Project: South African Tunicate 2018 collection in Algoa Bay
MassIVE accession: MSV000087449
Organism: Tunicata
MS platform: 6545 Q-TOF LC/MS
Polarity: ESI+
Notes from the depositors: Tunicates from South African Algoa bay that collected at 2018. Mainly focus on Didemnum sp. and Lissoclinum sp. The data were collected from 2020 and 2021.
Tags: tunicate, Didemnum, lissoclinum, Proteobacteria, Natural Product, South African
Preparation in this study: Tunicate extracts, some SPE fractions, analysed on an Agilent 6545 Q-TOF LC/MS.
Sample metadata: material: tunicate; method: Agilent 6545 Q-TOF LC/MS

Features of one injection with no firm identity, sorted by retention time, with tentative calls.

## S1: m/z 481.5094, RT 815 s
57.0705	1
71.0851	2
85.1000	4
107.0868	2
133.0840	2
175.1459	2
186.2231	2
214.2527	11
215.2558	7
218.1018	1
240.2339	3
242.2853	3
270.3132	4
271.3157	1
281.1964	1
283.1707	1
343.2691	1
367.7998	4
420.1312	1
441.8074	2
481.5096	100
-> Tentative composition C31H65N2O+. A better scan would help confirm this.

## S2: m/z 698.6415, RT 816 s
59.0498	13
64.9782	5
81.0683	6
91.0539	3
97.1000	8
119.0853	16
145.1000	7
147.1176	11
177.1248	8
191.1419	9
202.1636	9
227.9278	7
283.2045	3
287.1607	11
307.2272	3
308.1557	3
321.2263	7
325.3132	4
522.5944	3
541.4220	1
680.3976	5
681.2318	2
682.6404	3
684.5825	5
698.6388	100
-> Fragments with one fitting formula: 147.1176 C11H15+, 119.0853 C9H11+, 91.0539 C7H7+, 59.0498 C3H7O+. Possible markers: 91.0539 (benzyl or tropylium). Formula: undetermined. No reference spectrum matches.

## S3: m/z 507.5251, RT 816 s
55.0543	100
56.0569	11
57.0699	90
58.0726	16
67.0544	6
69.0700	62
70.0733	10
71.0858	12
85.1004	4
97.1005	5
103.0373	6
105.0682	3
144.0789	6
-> The ion is C33H67N2O+. A better scan would help confirm this. Confidence 0.95.
Annotated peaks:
- 97.1005: C7H13+
- 71.0858: C5H11+
- 69.0700: C5H9+
- 67.0544: C5H7+
- 57.0699: C4H9+
- 55.0543: C4H7+

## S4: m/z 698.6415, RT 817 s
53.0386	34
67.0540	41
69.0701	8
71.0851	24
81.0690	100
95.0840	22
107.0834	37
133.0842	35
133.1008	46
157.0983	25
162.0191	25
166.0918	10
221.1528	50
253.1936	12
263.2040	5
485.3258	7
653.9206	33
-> Fragments with one fitting formula: 133.1008 C10H13+, 81.0690 C6H9+, 71.0851 C5H11+, 69.0701 C5H9+, 67.0540 C5H7+, 53.0386 C4H5+. Formula candidates: C46H84NO3+ (60% of fragment height); C44H85NNaO3+ (72% of fragment height). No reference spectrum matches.

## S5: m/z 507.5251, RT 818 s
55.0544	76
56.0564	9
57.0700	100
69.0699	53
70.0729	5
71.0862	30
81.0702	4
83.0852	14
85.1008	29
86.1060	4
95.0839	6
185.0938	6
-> The ion is C33H67N2O+. A better scan would help confirm this. Confidence 0.95.
Annotated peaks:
- 85.1008: C6H13+
- 83.0852: C6H11+
- 71.0862: C5H11+
- 69.0699: C5H9+
- 57.0700: C4H9+
- 55.0544: C4H7+

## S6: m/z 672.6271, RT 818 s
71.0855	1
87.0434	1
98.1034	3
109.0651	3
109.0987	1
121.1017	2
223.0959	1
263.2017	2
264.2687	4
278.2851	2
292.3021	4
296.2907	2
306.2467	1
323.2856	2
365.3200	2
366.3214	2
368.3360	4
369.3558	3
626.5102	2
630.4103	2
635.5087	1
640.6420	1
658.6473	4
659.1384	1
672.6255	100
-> Tentative composition C44H82NO3+. A better scan would help confirm this.

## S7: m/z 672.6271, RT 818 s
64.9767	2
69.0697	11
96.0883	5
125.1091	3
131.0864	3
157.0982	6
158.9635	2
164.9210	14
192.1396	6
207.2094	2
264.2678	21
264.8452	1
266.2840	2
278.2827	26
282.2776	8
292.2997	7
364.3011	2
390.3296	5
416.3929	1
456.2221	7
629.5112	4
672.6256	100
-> A weak lead: Cer 44:4;O2, C44H81NO3, [M+H]+. A better scan would help confirm this. Confidence 0.53.
Annotated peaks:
- 672.6256: C44H82NO3+ (precursor)
- 364.3011: C26H38N+
- 292.2997: C20H38N+
- 282.2776: C18H36NO+
- 278.2827: C19H36N+
- 266.2840: C18H36N+
- 264.2678: C18H34N+
- 131.0864: C10H11+
- 69.0697: C5H9+

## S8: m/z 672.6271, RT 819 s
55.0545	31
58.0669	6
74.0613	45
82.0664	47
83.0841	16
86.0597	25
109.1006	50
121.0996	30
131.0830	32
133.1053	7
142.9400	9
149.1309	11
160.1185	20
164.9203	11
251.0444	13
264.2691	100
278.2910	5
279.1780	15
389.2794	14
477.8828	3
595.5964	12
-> A weak lead: Cer 44:4;O2, C44H81NO3, [M+H]+.

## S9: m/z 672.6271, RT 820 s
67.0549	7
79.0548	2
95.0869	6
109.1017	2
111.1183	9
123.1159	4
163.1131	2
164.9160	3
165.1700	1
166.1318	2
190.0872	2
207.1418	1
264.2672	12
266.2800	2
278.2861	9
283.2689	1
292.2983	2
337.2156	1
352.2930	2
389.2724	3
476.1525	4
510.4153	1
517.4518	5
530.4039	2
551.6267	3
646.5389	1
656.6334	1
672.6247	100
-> Tentative composition C44H82NO3+. A better scan would help confirm this.

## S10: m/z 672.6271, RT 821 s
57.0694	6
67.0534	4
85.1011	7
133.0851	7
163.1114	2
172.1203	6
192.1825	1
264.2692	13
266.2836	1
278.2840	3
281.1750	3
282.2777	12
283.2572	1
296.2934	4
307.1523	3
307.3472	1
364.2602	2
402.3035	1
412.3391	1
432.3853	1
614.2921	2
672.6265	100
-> A weak lead: Cer 44:4;O2, C44H81NO3, [M+H]+. A better scan would help confirm this. Confidence 0.53.
Annotated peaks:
- 672.6265: C44H82NO3+ (precursor)
- 432.3853: C28H50NO2+
- 296.2934: C19H38NO+
- 282.2777: C18H36NO+
- 278.2840: C19H36N+
- 266.2836: C18H36N+
- 264.2692: C18H34N+
- 163.1114: C11H15O+
- 85.1011: C6H13+
- 67.0534: C5H7+
- 57.0694: C4H9+

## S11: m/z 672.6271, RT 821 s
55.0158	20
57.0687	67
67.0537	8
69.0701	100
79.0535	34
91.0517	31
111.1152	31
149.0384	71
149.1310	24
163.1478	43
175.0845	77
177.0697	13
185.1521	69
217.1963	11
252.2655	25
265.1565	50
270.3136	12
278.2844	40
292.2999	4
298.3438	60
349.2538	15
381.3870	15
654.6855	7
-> Tentative composition C44H82NO3+. A better scan would help confirm this.

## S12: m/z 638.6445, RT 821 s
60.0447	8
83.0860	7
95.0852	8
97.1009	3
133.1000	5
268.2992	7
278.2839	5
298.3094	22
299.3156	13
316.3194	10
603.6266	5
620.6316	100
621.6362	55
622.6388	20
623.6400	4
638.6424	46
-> A weak lead: Cer 41:0;O2, C41H83NO3, [M+H]+. Confidence 0.51.
Annotated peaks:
- 638.6424: C41H84NO3+ (precursor)
- 620.6316: C41H82NO2+ loss of H2O
- 316.3194: C19H42NO2+
- 298.3094: C19H40NO+
- 278.2839: C19H36N+
- 268.2992: C18H38N+
- 95.0852: C7H11+
- 83.0860: C6H11+
- 60.0447: C2H6NO+

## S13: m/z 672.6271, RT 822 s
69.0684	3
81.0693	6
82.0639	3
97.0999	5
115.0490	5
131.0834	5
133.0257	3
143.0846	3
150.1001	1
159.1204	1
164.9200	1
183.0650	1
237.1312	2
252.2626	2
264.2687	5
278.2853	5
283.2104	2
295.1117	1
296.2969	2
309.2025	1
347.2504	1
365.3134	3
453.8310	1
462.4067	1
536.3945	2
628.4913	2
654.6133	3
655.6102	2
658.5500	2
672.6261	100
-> Tentative composition C44H82NO3+. A better scan would help confirm this.

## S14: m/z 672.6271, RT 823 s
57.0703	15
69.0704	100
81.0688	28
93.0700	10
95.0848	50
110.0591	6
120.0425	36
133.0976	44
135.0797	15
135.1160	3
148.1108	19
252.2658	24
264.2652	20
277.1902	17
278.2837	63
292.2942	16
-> A weak lead: Cer 44:4;O2, C44H81NO3, [M+H]+. A better scan would help confirm this. Confidence 0.52.
Annotated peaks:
- 278.2837: C19H36N+
- 135.0797: C9H11O+
- 110.0591: C6H8NO+
- 95.0848: C7H11+
- 93.0700: C7H9+
- 69.0704: C5H9+
- 57.0703: C4H9+

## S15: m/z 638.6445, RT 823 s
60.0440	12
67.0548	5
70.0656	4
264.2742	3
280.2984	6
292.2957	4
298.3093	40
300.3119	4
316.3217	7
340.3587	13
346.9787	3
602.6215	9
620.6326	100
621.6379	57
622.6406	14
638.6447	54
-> A weak lead: Cer 41:0;O2, C41H83NO3, [M+H]+. Confidence 0.51.
Annotated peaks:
- 638.6447: C41H84NO3+ (precursor)
- 620.6326: C41H82NO2+ loss of H2O
- 602.6215: C41H80NO+ loss of 2 H2O
- 340.3587: C22H46NO+
- 316.3217: C19H42NO2+
- 298.3093: C19H40NO+
- 280.2984: C19H38N+
- 67.0548: C5H7+
- 60.0440: C2H6NO+

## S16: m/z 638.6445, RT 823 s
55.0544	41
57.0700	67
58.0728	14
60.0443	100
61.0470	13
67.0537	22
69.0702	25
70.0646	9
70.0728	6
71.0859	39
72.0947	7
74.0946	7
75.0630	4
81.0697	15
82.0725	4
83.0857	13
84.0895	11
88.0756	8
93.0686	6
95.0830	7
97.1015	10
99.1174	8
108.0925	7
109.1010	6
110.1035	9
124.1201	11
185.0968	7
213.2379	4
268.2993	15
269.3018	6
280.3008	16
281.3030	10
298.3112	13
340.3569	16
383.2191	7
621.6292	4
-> Likely the lipid Cer 41:0;O2 (C41H83NO3, [M+H]+). Confidence 0.89.
Annotated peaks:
- 340.3569: C22H46NO+
- 298.3112: C19H40NO+
- 280.3008: C19H38N+
- 268.2993: C18H38N+
- 109.1010: C8H13+
- 99.1174: C7H15+
- 97.1015: C7H13+
- 88.0756: C4H10NO+
- 83.0857: C6H11+
- 81.0697: C6H9+
- 71.0859: C5H11+
- 70.0646: C4H8N+
- 69.0702: C5H9+
- 67.0537: C5H7+
- 60.0443: C2H6NO+
- 57.0700: C4H9+
- 55.0544: C4H7+
